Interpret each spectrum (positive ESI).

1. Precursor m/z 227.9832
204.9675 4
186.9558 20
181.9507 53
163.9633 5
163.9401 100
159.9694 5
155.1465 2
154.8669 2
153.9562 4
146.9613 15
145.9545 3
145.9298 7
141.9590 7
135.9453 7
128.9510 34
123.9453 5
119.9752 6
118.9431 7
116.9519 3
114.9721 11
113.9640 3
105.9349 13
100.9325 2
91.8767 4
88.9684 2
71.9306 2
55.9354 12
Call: Likely inorganic or metal-containing ion. tR 3095 s.

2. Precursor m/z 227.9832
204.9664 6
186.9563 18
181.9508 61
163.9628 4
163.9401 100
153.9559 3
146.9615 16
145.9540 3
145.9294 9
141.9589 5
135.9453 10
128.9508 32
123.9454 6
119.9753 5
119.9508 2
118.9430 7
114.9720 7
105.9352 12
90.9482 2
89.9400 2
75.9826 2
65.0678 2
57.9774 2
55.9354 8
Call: Likely inorganic or metal-containing ion. tR 3096 s.

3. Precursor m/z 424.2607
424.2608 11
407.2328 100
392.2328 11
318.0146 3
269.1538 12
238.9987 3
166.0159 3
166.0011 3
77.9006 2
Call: Ion C25H34N3O3+, likely [M+H]+ of C25H33N3O3; structure open. A better scan would help confirm this. tR 3097 s.
Possible structures for C25H33N3O3 [M+H]+ (probability): COC1=CC(c2ccc[nH]2)=NC1=Cc1ccc(CCCCCCCCCCC(=O)O)[nH]1 (46%) | something else (54%)
Assigned peaks: 424.2608 = C25H34N3O3+ (precursor) | 407.2328 = C25H31N2O3+ (loss of NH3) | 392.2328 = C24H30N3O2+ (loss of CH4O) | 269.1538 = C18H21O2+ (loss of C7H13N3O)

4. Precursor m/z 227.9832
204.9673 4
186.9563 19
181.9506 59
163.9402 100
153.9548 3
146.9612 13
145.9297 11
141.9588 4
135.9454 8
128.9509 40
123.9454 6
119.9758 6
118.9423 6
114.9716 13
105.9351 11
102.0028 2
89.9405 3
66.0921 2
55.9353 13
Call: Likely inorganic or metal-containing ion. tR 3098 s.

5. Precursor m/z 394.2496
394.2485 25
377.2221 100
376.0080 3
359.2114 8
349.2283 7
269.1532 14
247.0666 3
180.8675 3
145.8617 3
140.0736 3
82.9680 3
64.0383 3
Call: Best ion formula, uncertain: C24H32N3O2+. A better scan would help confirm this. tR 3099 s.
Assigned peaks: 394.2485 = C24H32N3O2+ (precursor) | 377.2221 = C24H29N2O2+ (loss of NH3) | 359.2114 = C24H27N2O+ (loss of H2O + NH3) | 349.2283 = C23H29N2O+ (loss of CH3NO) | 269.1532 = C18H21O2+ (loss of C6H11N3)

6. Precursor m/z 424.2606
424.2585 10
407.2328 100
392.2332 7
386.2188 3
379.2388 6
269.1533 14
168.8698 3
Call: Ion C25H34N3O3+, likely [M+H]+ of C25H33N3O3; structure open. A better scan would help confirm this. tR 3099 s.
Possible structures for C25H33N3O3 [M+H]+ (probability): COC1=CC(c2ccc[nH]2)=NC1=Cc1ccc(CCCCCCCCCCC(=O)O)[nH]1 (46%) | something else (54%)
Assigned peaks: 424.2585 = C25H34N3O3+ (precursor) | 407.2328 = C25H31N2O3+ (loss of NH3) | 392.2332 = C24H30N3O2+ (loss of CH4O) | 379.2388 = C24H31N2O2+ (loss of CH3NO) | 269.1533 = C18H21O2+ (loss of C7H13N3O)

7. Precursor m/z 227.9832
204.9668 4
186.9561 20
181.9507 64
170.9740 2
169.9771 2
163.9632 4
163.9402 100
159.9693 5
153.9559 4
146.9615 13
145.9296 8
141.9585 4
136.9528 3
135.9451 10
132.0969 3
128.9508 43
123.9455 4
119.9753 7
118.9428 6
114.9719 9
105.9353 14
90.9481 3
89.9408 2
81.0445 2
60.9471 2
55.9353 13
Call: Likely inorganic or metal-containing ion. tR 3099 s.

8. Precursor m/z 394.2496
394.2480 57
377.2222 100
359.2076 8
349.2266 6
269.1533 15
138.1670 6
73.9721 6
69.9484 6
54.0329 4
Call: Best ion formula, uncertain: C24H32N3O2+. A better scan would help confirm this. tR 3100 s.
Assigned peaks: 394.2480 = C24H32N3O2+ (precursor) | 377.2222 = C24H29N2O2+ (loss of NH3) | 349.2266 = C23H29N2O+ (loss of CH3NO) | 269.1533 = C18H21O2+ (loss of C6H11N3)

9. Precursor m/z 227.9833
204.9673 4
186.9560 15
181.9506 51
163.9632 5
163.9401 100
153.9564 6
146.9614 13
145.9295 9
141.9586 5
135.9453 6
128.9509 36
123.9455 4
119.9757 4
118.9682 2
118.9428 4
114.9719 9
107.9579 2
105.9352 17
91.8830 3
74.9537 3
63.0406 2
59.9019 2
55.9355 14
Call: Likely inorganic or metal-containing ion. tR 3100 s.

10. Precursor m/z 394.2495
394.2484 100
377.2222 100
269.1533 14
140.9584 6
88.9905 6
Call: Best ion formula, uncertain: C24H32N3O2+. tR 3102 s.
Assigned peaks: 394.2484 = C24H32N3O2+ (precursor) | 377.2222 = C24H29N2O2+ (loss of NH3) | 269.1533 = C18H21O2+ (loss of C6H11N3)

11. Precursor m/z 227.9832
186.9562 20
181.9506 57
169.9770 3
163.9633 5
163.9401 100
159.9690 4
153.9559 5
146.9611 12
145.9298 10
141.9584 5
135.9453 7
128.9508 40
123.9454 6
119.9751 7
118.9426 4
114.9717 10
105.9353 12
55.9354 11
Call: Likely inorganic or metal-containing ion. tR 3102 s.

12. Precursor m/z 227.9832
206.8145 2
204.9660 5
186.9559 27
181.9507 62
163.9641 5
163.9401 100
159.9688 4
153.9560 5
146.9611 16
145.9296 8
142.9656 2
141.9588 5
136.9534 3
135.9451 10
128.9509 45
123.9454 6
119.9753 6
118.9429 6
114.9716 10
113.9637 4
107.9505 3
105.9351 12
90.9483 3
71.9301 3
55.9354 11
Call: Likely inorganic or metal-containing ion. tR 3104 s.

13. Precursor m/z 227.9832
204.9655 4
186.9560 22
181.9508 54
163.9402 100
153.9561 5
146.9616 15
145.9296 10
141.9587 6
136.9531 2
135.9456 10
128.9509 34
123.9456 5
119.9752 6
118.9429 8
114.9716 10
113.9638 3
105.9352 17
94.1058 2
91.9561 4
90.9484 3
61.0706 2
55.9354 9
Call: Likely inorganic or metal-containing ion. tR 3105 s.

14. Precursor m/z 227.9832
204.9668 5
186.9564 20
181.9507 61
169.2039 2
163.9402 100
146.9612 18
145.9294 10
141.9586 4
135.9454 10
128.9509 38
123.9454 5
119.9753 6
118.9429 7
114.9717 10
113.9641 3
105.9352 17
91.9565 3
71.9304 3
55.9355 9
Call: Likely inorganic or metal-containing ion. tR 3107 s.

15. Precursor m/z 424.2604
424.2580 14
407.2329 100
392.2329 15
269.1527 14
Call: Best ion formula, uncertain: C25H34N3O3+. tR 3108 s.
Assigned peaks: 424.2580 = C25H34N3O3+ (precursor) | 407.2329 = C25H31N2O3+ (loss of NH3) | 392.2329 = C24H30N3O2+ (loss of CH4O)

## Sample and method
Species: Streptomyces coelicolor
MS platform: Diones UltiMate 3000
Preparation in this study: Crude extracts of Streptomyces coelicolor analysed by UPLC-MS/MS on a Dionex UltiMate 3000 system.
Title: Streptomyces data August 2019
